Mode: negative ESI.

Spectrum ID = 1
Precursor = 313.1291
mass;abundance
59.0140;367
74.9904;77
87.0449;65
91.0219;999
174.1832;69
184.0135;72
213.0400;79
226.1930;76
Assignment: Tentative composition C15H21O7-. A better scan would help confirm this. Much of the strong signal is not assigned to this ion. The spectrum may be mixed. Elutes at 8.6 min. CE 30.

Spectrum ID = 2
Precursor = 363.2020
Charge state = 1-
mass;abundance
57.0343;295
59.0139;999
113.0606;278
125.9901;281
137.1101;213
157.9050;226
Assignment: Tentative composition C17H31O8-. Estimated probability 0.83. Elutes at 8.5 min. CE 30.
Peaks: 113.0606 = C6H9O2-; 59.0139 = C2H3O2-; 57.0343 = C3H5O-

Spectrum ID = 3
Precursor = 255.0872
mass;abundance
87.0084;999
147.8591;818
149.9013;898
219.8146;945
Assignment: Tentative composition C12H15O6-. The spectrum may be mixed. Elutes at 8.5 min. CE 30.

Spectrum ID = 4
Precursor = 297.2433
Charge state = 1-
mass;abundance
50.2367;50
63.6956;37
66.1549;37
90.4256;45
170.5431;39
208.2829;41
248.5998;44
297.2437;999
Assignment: Tentative composition C18H33O3-. A better scan would help confirm this. The spectrum may be mixed. Elutes at 8.6 min. CE 30.

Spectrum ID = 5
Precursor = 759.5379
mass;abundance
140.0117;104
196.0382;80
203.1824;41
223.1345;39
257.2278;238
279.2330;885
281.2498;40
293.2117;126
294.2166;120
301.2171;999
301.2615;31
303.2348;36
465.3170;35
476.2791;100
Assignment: Tentatively the lipid PE 36:2;O (C41H78NO9P, [M-H]-). The selected precursor is its M+1 isotope peak. Estimated probability 0.69. Elutes at 8.5 min. CE 30.

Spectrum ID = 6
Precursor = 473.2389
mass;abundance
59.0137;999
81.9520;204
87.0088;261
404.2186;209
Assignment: Tentative composition C23H37O10-. A better scan would help confirm this. Estimated probability 0.77. The spectrum may be mixed. Elutes at 8.5 min. CE 30.
Peaks: 87.0088 = C3H3O3-; 59.0137 = C2H3O2-

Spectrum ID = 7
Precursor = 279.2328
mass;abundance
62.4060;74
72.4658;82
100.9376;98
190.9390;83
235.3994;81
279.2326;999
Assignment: Composition C18H31O2-; not identified further. May be an in-source fragment. Elutes at 8.6 min. CE 30.

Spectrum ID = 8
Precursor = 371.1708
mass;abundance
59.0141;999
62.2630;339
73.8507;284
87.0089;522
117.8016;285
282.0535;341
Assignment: Composition C18H27O8-; not identified further. Estimated probability 0.90. The spectrum may be mixed. Elutes at 8.6 min. CE 30.
Peaks: 87.0089 = C3H3O3-; 59.0141 = C2H3O2-

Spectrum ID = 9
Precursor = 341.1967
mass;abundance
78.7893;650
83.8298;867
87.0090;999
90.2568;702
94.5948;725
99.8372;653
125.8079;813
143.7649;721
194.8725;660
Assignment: Composition C18H29O6-; not identified further. A better scan would help confirm this. Much of the strong signal is not assigned to this ion. The spectrum may be mixed. Elutes at 8.6 min. CE 30.

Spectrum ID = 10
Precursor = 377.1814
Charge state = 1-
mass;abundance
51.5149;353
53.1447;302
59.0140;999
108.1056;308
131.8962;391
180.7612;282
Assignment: Tentative composition C17H29O9-. Much of the strong signal is not assigned to this ion. The spectrum may be mixed. Elutes at 8.5 min. CE 30.

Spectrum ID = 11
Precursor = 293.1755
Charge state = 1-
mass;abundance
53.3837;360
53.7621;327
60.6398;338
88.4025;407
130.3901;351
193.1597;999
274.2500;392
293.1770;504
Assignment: Composition C17H25O4-; not identified further. A better scan would help confirm this. Much of the strong signal is not assigned to this ion. Elutes at 8.5 min. CE 30.

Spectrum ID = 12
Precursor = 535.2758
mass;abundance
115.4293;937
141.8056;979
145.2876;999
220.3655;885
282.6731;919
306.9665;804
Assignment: Tentative composition C25H43O12-. This ion alone may not settle the call. Much of the strong signal is not assigned to this ion. Elutes at 8.6 min. CE 30.

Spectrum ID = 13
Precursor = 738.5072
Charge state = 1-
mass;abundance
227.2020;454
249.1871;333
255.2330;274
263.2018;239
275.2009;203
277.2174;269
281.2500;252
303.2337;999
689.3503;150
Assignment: Ion C41H73NO8P-, likely [M-H]- of C41H74NO8P; structure open. Class: Glycerophospholipids. Estimated probability 0.98. Elutes at 8.5 min. CE 30.
Peaks: 303.2337 = C20H31O2-; 277.2174 = C18H29O2-; 275.2009 = C18H27O2-; 263.2018 = C17H27O2-; 255.2330 = C16H31O2-; 227.2020 = C14H27O2-

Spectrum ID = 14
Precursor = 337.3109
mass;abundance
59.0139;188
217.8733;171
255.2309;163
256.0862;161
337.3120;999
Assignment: Tentative composition C22H41O2-. The spectrum may be mixed. Elutes at 8.6 min. CE 30.

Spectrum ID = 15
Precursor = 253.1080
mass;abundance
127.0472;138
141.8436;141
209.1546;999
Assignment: Tentative composition C13H17O5-. This ion alone may not settle the call. The spectrum may be mixed. Elutes at 8.5 min. CE 30.

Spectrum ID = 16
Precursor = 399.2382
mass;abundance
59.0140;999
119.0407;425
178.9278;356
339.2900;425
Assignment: Tentative composition C21H35O7-. Much of the strong signal is not assigned to this ion. The spectrum may be mixed. Elutes at 8.5 min. CE 30.

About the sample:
Sample origin: Caenorhabditis elegans
Mass spectrometer: Thermo Orbitrap ID-X Tribrid
Study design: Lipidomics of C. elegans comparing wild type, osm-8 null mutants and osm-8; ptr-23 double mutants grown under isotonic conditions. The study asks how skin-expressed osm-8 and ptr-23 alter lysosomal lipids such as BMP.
Material: whole worms (day 1 adults)
Genotype: wild type
Method: negative mode lipidomics, C18
Time: day 1 adult
Medium: NGM plates with OP50, 51 mM NaCl
Title: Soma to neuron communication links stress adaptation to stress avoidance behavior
